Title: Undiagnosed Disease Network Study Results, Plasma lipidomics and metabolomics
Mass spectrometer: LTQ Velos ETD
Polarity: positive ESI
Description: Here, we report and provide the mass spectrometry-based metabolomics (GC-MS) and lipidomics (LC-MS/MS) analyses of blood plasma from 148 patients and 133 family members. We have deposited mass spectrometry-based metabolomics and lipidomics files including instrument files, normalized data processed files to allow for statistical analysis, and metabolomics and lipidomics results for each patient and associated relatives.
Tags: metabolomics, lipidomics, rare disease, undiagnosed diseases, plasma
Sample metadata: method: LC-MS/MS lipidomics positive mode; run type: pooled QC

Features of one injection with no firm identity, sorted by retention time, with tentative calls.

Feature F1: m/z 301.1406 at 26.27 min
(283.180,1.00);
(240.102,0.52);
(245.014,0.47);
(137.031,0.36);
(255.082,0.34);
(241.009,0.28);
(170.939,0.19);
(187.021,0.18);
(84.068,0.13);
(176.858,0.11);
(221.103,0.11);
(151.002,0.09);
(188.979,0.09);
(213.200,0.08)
Tentative composition C16H22NaO4+. A better scan would help confirm this.

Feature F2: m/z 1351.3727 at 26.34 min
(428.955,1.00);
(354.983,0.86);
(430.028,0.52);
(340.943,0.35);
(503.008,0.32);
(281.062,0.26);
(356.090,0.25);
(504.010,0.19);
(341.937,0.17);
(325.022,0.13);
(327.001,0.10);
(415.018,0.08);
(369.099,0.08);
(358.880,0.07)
Likely siloxane background ion. A better scan would help confirm this.

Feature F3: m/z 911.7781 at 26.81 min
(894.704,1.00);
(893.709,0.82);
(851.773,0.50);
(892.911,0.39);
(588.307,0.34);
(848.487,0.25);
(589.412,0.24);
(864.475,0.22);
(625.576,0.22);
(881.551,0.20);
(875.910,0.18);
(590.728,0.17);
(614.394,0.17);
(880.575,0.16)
Tentative composition C57H103N2O6+. This ion alone may not settle the call.

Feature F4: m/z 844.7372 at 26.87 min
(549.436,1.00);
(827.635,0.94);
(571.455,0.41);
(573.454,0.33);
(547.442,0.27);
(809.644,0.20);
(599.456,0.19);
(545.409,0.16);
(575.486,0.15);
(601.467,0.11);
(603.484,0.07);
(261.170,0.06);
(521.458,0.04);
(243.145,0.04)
Tentative composition C53H98NO6+.

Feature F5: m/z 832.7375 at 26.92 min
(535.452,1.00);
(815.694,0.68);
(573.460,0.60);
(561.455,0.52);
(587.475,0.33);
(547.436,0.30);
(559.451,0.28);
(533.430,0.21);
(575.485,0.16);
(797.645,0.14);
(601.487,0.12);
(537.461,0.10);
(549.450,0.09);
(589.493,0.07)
Tentative composition C52H98NO6+. A better scan would help confirm this. Much of the strong signal is not assigned to this ion.

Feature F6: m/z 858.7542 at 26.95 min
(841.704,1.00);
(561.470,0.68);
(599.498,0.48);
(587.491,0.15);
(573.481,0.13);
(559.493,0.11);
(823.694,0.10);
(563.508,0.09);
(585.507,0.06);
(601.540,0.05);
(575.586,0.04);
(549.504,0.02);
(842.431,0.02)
Tentative composition C54H100NO6+.

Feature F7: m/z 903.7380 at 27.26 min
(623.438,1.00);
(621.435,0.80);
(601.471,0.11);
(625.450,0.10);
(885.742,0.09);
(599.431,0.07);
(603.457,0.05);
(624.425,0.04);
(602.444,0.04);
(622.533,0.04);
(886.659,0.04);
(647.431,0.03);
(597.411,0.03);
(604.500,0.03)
Composition C57H100NaO6+; not identified further. A better scan would help confirm this. Much of the strong signal is not assigned to this ion.

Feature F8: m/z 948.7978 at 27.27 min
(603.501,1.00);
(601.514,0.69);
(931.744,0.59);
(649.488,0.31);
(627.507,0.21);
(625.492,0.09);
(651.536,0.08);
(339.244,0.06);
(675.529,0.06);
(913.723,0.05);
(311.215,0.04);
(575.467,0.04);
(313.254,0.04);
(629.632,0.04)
Tentative composition C61H106NO6+. A better scan would help confirm this.

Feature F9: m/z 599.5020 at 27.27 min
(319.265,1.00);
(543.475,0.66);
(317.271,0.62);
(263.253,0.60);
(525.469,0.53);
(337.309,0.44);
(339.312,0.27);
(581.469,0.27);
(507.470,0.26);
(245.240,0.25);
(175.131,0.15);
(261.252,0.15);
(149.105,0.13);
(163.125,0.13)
Tentative composition C39H67O4+.

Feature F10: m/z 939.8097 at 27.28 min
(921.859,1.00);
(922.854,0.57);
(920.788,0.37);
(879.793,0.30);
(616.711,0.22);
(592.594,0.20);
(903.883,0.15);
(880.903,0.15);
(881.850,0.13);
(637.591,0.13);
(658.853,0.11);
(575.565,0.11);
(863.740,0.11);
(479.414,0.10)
Composition C59H107N2O6+; not identified further. This ion alone may not settle the call.

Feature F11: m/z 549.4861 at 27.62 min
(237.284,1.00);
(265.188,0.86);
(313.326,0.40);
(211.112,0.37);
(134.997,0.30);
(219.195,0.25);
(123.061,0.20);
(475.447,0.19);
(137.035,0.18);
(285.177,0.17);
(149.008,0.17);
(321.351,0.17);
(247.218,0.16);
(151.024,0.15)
Composition C35H65O4+; not identified further. A better scan would help confirm this. Much of the strong signal is not assigned to this ion.

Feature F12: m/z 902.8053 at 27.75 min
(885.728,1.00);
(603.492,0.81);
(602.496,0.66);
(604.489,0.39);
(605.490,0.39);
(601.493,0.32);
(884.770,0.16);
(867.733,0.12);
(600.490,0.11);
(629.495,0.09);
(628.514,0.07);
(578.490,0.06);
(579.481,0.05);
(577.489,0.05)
Tentative composition C57H106NO6+. The selected precursor is its M+2 isotope peak.

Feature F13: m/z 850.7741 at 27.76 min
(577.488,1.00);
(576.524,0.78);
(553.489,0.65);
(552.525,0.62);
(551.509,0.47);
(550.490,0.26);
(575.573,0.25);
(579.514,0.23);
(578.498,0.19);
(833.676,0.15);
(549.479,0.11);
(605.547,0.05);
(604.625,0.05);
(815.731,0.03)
Tentative composition C53H102NO6+. The selected precursor is its M+2 isotope peak.

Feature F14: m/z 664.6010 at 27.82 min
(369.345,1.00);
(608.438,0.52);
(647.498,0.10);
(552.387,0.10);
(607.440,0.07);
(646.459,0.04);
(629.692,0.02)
Tentative composition C45H78NO2+. Much of the strong signal is not assigned to this ion.

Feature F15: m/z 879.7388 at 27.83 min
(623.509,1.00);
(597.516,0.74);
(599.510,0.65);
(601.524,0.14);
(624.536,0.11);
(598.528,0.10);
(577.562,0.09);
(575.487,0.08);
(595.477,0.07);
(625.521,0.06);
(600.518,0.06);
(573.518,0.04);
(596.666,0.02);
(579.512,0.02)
Composition C55H100NaO6+; not identified further. A better scan would help confirm this.

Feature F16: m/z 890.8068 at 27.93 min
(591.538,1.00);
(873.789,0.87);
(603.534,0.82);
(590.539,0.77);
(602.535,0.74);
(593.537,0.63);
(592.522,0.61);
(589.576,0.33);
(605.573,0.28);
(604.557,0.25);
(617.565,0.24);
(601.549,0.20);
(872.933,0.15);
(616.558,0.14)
Tentative composition C56H106NO6+. The selected precursor is its M+2 isotope peak.

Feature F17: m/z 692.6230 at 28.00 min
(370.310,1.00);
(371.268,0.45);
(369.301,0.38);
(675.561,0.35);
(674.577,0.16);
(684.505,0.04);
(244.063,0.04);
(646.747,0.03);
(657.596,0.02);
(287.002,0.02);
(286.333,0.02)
Tentative composition C47H80NO2+. The selected precursor is its M+2 isotope peak.

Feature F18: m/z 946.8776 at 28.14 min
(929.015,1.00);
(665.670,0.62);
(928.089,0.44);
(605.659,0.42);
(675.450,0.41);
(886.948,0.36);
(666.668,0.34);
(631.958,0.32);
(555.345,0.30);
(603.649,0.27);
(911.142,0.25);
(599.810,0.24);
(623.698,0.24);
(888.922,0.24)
Tentative composition C60H116NO6+.

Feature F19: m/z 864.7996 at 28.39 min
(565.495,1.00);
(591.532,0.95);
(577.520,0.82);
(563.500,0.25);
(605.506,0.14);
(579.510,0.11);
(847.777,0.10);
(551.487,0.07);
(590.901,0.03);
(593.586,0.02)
Tentative composition C54H106NO6+. A better scan would help confirm this.

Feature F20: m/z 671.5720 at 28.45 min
(671.574,1.00) <C45H76NaO2+ precursor>;
(303.229,0.92) <C18H32NaO2+>;
(369.352,0.15) <C27H45+>;
(161.132,0.05) <C12H17+>;
(147.117,0.04) <C11H15+>;
(149.132,0.03);
(175.148,0.02);
(135.117,0.02)
A weak lead: CE 18:2, C45H76O2, [M+Na]+.

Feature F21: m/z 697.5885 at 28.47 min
(697.590,1.00) <C47H78NaO2+ precursor>;
(329.245,0.94) <C20H34NaO2+>;
(369.352,0.10) <C27H45+>;
(147.117,0.04) <C11H15+>;
(161.133,0.03);
(330.249,0.02);
(135.117,0.02);
(175.148,0.02)
Likely formula C47H78O2 ([M+Na]+, ion C47H78NaO2+). Likely class: Steroids and steroid derivatives.

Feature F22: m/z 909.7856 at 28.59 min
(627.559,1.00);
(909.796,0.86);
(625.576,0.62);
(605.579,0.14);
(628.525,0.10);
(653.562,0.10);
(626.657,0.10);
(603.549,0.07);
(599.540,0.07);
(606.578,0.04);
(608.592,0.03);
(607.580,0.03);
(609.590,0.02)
Composition C57H106NaO6+; not identified further. A better scan would help confirm this.

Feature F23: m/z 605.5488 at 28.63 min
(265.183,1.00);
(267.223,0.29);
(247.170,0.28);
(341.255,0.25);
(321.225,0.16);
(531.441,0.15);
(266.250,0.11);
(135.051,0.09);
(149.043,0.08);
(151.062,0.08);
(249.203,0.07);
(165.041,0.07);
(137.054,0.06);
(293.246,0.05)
Composition C39H73O4+; not identified further. A better scan would help confirm this. Much of the strong signal is not assigned to this ion.

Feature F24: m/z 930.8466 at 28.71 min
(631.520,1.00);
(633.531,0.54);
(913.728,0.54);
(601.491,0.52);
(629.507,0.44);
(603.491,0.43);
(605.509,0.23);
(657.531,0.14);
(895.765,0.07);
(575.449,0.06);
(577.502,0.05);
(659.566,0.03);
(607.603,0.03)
Composition C59H112NO6+; not identified further.

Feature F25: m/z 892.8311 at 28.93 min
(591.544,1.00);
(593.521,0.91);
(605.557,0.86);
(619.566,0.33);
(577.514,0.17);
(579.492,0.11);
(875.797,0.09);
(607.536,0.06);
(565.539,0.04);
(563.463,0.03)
Composition C56H110NO6+; not identified further.

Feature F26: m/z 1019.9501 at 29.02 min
(369.352,1.00) <C27H45+>;
(737.696,0.45) <C54H89+>;
(651.630,0.44);
(731.653,0.27);
(649.598,0.18);
(689.759,0.14);
(743.697,0.11);
(697.699,0.11);
(717.652,0.10) <C50H85O2+>;
(757.711,0.10);
(703.645,0.08);
(663.655,0.08);
(723.772,0.07) <C52H99+>;
(811.721,0.07)
Likely formula C72H122O2 ([M+H]+, ion C72H123O2+). A better scan would help confirm this.
Candidates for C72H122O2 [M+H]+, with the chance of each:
- 0.25 CC(C)CCCC(C)C1CCC2C3CC=C4CC(CCCCCCCCC=CCCCCCCCC(=O)OC5CCC6(C)C(=CCC7C6CCC6(C)C(C(C)CCCC(C)C)CCC76)C5)CCC4(C)C3CCC12C
- 0.75 something else

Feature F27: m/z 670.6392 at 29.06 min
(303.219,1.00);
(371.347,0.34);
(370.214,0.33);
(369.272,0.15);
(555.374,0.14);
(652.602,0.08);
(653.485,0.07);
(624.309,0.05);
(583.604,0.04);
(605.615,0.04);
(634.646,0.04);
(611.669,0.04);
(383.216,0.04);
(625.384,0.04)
Tentative composition C45H82NO2+. The selected precursor is its M+2 isotope peak.

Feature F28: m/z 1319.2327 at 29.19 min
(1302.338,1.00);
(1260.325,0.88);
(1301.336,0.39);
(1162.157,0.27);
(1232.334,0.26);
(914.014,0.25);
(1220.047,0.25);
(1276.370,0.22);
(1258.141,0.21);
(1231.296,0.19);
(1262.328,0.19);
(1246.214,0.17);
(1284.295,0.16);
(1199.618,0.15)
Composition C90H160NO4+; not identified further. This ion alone may not settle the call. Much of the strong signal is not assigned to this ion.

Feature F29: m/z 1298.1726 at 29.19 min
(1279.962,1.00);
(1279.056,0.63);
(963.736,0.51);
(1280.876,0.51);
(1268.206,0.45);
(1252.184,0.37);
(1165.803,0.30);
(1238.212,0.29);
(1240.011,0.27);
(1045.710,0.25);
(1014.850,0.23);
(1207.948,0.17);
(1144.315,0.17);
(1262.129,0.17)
Tentative composition C90H153O4+. This ion alone may not settle the call.
